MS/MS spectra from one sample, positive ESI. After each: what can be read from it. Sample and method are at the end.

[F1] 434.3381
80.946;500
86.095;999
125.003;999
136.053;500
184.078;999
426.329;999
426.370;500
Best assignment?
Ion C23H49NO4P+, likely [M+H]+ of C23H48NO4P; structure open. tR 163 s.

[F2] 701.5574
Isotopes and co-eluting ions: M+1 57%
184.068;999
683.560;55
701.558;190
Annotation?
Ion formula C39H78N2O6P+; adduct and structure open. tR 163 s.

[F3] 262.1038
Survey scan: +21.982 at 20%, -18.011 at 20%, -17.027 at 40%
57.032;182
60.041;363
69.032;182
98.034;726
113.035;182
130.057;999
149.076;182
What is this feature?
Ion C9H16N3O6+, likely [M+H]+ of C9H15N3O6; structure open. tR 164 s.

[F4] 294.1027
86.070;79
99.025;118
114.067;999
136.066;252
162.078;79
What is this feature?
Formula candidates: C10H21N3O3PS+ (88% of fragment height). Small ions: 86.070 C3H8N3+. tR 165 s.

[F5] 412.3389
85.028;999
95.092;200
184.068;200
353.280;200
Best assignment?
A weak lead: CAR 17:1, C24H46NO4, [M]+. Confidence 0.53. tR 165 s.
Assigned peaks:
85.028 C4H5O2+

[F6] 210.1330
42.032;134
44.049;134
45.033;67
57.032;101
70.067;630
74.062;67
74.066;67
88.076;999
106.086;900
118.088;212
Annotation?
[M+H]+ of C8H19NO5, probably bis-tris, OCCN(CCO)C(CO)(CO)CO. Confidence 0.76. tR 165 s.
Chance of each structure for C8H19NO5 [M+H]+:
bis-tris, OCCN(CCO)C(CO)(CO)CO (0.76)
other (0.24)
Assigned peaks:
106.086 C4H12NO2+ (*N(CCO)CCO)
88.076 C4H10NO+
57.032 C3H5O+
45.033 C2H5O+
44.049 C2H6N+
42.032 C2H4N+

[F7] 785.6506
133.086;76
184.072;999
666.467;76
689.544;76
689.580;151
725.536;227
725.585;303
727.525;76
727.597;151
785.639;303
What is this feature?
Ion C45H90N2O6P+, likely [M+H]+ of C45H89N2O6P; structure open. Class: Sphingolipids. Confidence 0.80. The spectrum may be mixed. tR 165 s.
Assigned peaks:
727.597 C43H84O6P+ loss of C2H6N2
725.585 C43H82O6P+ loss of C2H8N2
184.072 C5H15NO4P+

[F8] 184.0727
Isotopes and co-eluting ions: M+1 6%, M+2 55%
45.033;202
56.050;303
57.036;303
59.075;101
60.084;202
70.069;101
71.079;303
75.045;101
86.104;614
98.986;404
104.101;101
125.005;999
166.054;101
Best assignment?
Ion formula C5H15NO4P+; adduct and structure open. May be an in-source fragment. Some main peaks are unassigned, so the spectrum may be mixed. tR 166 s.

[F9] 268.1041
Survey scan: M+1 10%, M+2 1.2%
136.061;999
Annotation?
Tentatively Adenosine, Nc1ncnc2c1ncn2C1OC(CO)C(O)C1O or a related isomer (C10H13N5O4, [M+H]+). A better scan would help confirm this. Confidence 0.66. tR 166 s.
Chance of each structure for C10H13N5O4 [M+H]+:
Adenosine, Nc1ncnc2c1ncn2C1OC(CO)C(O)C1O (0.30)
other (0.70)

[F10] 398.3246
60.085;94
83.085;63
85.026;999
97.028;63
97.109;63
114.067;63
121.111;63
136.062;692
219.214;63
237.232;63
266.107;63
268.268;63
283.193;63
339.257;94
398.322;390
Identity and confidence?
Ion formula C23H44NO4+; adduct and structure open. Some main peaks are unassigned, so the spectrum may be mixed. tR 166 s.

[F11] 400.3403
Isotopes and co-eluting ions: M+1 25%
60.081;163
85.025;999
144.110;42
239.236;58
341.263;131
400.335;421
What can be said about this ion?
Ion formula C23H46NO4+; adduct and structure open. A better scan would help confirm this. Some main peaks are unassigned, so the spectrum may be mixed. tR 166 s.

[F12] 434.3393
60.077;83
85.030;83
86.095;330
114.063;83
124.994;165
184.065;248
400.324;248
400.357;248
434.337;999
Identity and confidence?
Ion formula C23H49NO4P+; adduct and structure open. A better scan would help confirm this. tR 166 s.

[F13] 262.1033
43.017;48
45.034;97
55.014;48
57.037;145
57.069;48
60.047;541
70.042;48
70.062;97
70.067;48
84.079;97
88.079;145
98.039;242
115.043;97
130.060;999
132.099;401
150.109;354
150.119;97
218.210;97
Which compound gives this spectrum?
Ion formula C9H16N3O6+; adduct and structure open. A better scan would help confirm this. tR 167 s.

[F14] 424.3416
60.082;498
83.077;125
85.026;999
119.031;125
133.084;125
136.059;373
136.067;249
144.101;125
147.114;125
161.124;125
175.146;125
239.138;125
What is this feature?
Ion formula C25H46NO4+; adduct and structure open. tR 167 s.

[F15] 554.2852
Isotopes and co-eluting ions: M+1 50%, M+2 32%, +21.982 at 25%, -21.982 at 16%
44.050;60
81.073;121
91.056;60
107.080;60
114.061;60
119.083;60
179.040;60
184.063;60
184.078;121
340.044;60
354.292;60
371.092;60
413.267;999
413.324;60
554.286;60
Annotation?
Neutral losses: C2H8NO4P to 413.267. Small ions: 107.080 C3H11N2O2+, 44.050 C2H6N+. tR 167 s.

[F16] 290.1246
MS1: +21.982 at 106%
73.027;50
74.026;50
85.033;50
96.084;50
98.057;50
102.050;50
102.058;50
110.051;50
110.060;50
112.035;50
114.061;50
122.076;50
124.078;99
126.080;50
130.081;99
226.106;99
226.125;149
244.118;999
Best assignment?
Formula candidates: C13H24NO2S2+ (57% of fragment height). Neutral losses: CH2O2 to 244.118. tR 167 s.

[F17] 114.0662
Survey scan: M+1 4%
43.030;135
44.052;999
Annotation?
Ion formula C4H8N3O+; adduct and structure open. May be an in-source fragment. Some main peaks are unassigned, so the spectrum may be mixed. tR 168 s.

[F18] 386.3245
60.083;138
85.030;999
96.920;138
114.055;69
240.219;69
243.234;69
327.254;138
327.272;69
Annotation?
Tentative composition C22H44NO4+. A better scan would help confirm this. Some main peaks are unassigned, so the spectrum may be mixed. tR 168 s.

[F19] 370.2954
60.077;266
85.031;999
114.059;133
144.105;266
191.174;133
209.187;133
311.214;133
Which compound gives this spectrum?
Tentative composition C21H40NO4+. A better scan would help confirm this. Some main peaks are unassigned, so the spectrum may be mixed. tR 169 s.

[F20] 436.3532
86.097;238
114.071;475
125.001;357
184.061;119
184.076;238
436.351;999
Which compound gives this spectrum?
Tentative composition C23H51NO4P+. A better scan would help confirm this. tR 169 s.

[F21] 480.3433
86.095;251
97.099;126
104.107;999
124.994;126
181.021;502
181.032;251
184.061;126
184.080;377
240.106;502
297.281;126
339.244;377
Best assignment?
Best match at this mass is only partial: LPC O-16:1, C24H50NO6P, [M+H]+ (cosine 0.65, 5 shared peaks). Small ions: 104.107 C5H14NO+. tR 169 s.

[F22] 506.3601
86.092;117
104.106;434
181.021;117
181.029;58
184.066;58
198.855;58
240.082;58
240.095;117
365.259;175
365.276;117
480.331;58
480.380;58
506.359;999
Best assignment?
Ion formula C26H53NO6P+; adduct and structure open. A better scan would help confirm this. tR 169 s.

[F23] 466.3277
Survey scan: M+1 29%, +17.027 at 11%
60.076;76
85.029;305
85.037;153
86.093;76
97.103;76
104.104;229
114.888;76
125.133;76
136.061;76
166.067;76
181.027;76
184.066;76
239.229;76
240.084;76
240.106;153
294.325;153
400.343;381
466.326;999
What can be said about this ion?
Tentative composition C23H49NO6P+. A better scan would help confirm this. tR 170 s.

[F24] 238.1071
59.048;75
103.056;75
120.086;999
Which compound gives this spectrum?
Ion formula C12H16NO4+; adduct and structure open. A better scan would help confirm this. Some main peaks are unassigned, so the spectrum may be mixed. tR 170 s.

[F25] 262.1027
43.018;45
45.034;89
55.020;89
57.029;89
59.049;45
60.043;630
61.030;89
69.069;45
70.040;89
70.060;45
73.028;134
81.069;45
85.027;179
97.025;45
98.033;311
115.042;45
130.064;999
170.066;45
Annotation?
Ion C9H16N3O6+, likely [M+H]+ of C9H15N3O6; structure open. tR 170 s.

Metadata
Organism: Homo sapiens
Mass spectrometer: ABI Sciex 6600 TripleTOF
Genotype: wild type
Strain: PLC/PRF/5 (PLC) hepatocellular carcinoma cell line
Material: Cultured cells
Sample: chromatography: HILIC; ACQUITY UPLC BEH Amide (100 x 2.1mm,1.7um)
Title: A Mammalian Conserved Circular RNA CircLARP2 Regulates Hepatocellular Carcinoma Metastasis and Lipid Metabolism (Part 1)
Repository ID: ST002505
